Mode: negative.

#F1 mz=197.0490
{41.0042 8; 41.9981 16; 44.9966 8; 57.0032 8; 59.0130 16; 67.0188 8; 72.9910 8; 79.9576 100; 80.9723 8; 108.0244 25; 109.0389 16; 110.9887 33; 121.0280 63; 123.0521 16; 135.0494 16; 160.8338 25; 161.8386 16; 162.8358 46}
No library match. No confident formula. Small ions: 59.0130 C2H3O2-, 41.0042 C2HO-. Eluted at 3.8 min.

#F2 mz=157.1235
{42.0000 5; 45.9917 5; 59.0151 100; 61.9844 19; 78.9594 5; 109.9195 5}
Ion formula C9H17O2-; adduct and structure open. A better scan would help confirm this. Eluted at 3.8 min.

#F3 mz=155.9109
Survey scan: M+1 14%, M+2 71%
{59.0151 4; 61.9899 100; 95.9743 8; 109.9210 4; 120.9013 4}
Reads as inorganic or metal-containing ion. A better scan would help confirm this. Eluted at 3.8 min.

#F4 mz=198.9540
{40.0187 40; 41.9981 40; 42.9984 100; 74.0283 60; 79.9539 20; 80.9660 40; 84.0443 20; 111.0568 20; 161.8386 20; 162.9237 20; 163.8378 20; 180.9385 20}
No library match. No confident formula. Eluted at 3.8 min.

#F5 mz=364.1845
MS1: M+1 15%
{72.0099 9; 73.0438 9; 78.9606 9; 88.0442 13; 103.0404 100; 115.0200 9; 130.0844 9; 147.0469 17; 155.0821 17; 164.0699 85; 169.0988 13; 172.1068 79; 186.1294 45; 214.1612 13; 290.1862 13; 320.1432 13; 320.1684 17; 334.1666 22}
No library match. No confident formula. Small ions: 103.0404 C4H7O3-, 72.0099 C2H2NO2-. Eluted at 3.8 min.

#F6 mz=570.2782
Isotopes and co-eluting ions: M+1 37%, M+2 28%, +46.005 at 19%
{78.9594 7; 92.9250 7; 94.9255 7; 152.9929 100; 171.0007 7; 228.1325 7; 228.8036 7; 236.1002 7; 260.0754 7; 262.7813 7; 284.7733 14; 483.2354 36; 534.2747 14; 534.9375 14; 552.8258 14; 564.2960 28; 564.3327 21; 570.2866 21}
Ion formula probably C28H45NO9P-. A better scan would help confirm this. Eluted at 3.8 min.

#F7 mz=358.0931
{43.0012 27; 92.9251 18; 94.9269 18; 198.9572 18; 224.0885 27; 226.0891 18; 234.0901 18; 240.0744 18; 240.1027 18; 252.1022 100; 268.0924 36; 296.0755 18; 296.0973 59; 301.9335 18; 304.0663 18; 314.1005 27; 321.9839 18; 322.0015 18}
Ion formula probably C18H16NO7-. Much of the strong signal is not assigned to this ion. Eluted at 3.8 min.

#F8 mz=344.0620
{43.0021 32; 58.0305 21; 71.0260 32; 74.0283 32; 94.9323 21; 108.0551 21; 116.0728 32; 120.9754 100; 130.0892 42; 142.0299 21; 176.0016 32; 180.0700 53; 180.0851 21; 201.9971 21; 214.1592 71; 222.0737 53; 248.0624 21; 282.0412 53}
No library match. No confident formula. Small ions: 116.0728 C5H10NO2-, 71.0260 C2H3N2O-, 58.0305 C2H4NO-. Eluted at 3.8 min.

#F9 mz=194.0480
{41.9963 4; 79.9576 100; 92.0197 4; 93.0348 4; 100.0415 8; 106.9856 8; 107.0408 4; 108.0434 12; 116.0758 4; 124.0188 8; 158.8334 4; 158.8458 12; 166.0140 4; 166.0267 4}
Likely MES, O=S(=O)(O)CCN1CCOCC1 (C6H13NO4S, [M-H]-). Eluted at 3.8 min.
Chance of each structure for C6H13NO4S [M-H]-: MES, O=S(=O)(O)CCN1CCOCC1 (75%); not listed (25%)

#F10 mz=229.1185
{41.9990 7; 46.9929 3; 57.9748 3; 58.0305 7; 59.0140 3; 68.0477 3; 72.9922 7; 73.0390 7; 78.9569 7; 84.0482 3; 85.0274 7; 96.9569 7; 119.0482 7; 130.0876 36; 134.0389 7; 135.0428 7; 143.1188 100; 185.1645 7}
Ion formula probably C10H17N2O4-. A better scan would help confirm this. Eluted at 3.8 min.
Chance of each structure for C10H18N2O4 [M-H]-: 2-[(2-acetamidoacetyl)amino]-4-methylpentanoic acid, CC(=O)NCC(=O)NC(CC(C)C)C(=O)O (22%); 2-[[(2S)-2-acetamido-4-methylpentanoyl]amino]acetic acid, CC(=O)NC(CC(C)C)C(=O)NCC(=O)O (6%); not listed (72%)

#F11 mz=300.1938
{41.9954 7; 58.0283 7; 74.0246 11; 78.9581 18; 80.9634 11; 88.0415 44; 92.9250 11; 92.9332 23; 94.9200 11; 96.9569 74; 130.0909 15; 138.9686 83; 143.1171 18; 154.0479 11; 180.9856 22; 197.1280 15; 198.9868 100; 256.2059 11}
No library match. No confident formula. Small ions: 88.0415 C3H6NO2-, 74.0246 C2H4NO2-. The spectrum may be mixed. Eluted at 3.8 min.

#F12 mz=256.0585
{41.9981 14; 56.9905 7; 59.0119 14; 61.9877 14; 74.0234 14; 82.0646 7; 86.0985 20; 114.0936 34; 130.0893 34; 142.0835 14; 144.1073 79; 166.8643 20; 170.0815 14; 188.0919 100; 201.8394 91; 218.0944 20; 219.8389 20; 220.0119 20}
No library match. No confident formula. Small ions: 86.0985 C5H12N-, 74.0234 C2H4NO2-. Eluted at 3.8 min.

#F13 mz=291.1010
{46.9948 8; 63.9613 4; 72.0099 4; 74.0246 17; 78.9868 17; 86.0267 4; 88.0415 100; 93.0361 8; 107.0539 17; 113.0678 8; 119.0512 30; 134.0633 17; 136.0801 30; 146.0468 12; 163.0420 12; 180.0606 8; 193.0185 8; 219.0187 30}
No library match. Formula candidates: C11H19N2O5S-, score 0.25. Small ions: 88.0415 C3H6NO2-, 74.0246 C2H4NO2-. Commonly read as 74.0246 (glycinate), though other structures fit. Eluted at 3.8 min.

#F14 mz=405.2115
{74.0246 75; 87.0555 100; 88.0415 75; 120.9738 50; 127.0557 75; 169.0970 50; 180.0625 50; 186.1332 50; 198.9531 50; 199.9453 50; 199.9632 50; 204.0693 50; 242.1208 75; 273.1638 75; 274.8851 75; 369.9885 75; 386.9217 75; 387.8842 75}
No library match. No confident formula. Small ions: 127.0557 C10H7-, 88.0415 C3H6NO2-, 87.0555 C3H7N2O-, 74.0246 C2H4NO2-. Commonly read as 74.0246 (glycinate), though other structures fit. Eluted at 3.8 min.

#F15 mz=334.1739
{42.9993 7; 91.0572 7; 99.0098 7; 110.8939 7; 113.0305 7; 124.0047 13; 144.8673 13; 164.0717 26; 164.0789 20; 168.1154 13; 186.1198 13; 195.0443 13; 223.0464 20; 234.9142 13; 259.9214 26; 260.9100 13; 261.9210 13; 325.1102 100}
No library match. No confident formula. Small ions: 99.0098 C4H3O3-. The spectrum may be mixed. Eluted at 3.8 min.

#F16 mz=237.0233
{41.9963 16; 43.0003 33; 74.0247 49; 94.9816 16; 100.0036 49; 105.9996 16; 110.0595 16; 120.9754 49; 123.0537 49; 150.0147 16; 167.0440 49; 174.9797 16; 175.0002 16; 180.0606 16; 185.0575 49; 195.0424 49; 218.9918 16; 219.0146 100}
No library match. No confident formula. Small ions: 100.0036 C3H2NO3-, 74.0247 C2H4NO2-. Commonly read as 74.0247 (glycinate), though other structures fit. Eluted at 3.8 min.

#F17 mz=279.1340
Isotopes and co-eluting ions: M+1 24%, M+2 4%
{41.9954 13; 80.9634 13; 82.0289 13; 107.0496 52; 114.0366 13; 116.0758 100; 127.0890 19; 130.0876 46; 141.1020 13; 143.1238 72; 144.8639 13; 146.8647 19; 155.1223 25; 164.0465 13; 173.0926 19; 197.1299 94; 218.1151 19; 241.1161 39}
Ion formula C14H19N2O4-; adduct and structure open. A better scan would help confirm this. Much of the strong signal is not assigned to this ion. Eluted at 3.8 min.

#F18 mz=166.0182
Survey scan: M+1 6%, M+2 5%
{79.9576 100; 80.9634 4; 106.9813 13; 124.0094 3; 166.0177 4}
Reads as inorganic or metal-containing ion. Eluted at 3.8 min.

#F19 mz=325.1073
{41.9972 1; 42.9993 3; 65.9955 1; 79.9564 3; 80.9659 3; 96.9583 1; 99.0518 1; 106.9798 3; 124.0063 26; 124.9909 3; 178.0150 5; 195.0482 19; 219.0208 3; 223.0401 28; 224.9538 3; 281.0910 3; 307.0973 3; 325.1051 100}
Likely CC(C)(CO)C(O)C(=O)NCCC(=O)NCCS(=O)(=O)O (C11H22N2O7S, [M-H]-). Class: Carboxylic acids and derivatives. Eluted at 3.8 min.
Chance of each structure for C11H22N2O7S [M-H]-: CC(C)(CO)C(O)C(=O)NCCC(=O)NCCS(=O)(=O)O (71%); not listed (29%)

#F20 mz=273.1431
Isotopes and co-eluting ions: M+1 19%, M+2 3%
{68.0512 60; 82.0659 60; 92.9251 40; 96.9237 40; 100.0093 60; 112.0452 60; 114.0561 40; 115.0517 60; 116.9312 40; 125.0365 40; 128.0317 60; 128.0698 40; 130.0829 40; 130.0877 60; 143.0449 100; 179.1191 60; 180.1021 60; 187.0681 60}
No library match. No confident formula. Small ions: 143.0449 C5H7N2O3-, 82.0659 C5H8N-, 68.0512 C4H6N-. Eluted at 3.8 min.

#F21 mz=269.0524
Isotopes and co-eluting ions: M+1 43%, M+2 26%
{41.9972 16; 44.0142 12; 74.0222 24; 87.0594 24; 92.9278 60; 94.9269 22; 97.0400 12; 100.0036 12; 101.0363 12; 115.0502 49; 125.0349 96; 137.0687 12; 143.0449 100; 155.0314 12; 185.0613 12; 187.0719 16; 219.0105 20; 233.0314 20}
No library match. No confident formula. Precursor loses 2 H2O to 233.0314. Small ions: 143.0449 C5H7N2O3-, 115.0502 C4H7N2O2-, 100.0036 C3H2NO3-. Eluted at 3.8 min.

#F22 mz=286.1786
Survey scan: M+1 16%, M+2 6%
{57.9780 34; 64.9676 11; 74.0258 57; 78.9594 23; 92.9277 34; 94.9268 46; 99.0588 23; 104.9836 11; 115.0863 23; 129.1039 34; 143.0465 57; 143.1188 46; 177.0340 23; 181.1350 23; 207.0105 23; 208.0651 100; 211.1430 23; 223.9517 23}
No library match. No confident formula. Small ions: 129.1039 C6H13N2O-, 74.0258 C2H4NO2-. Commonly read as 74.0258 (glycinate), though other structures fit. Eluted at 3.8 min.

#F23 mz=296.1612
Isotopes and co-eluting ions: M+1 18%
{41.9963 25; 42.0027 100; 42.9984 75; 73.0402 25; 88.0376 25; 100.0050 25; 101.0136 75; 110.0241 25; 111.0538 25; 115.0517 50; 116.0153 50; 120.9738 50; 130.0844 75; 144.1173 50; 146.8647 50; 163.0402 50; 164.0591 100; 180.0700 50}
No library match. No confident formula. Small ions: 100.0050 C3H2NO3-, 73.0402 C2H5N2O-. Eluted at 3.8 min.

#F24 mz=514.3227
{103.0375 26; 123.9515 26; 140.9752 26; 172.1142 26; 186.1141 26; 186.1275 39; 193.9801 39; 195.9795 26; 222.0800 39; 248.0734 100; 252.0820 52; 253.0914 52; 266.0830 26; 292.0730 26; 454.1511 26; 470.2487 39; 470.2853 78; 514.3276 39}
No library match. No confident formula. The spectrum may be mixed. Eluted at 3.8 min.

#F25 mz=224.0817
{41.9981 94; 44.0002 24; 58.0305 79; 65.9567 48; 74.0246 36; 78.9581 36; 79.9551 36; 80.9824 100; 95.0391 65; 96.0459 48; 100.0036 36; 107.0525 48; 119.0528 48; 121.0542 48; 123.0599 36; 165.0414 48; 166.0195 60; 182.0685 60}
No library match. No confident formula. Precursor loses C5H7NO3 to 95.0391. Small ions: 74.0246 C2H4NO2-, 58.0305 C2H4NO-. Commonly read as 74.0246 (glycinate), though other structures fit. Eluted at 3.8 min.

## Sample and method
Sample origin: Homo sapiens
MS platform: ABI Sciex 6600 TripleTOF
Material: Cultured cells
Genotype: wild type
Strain: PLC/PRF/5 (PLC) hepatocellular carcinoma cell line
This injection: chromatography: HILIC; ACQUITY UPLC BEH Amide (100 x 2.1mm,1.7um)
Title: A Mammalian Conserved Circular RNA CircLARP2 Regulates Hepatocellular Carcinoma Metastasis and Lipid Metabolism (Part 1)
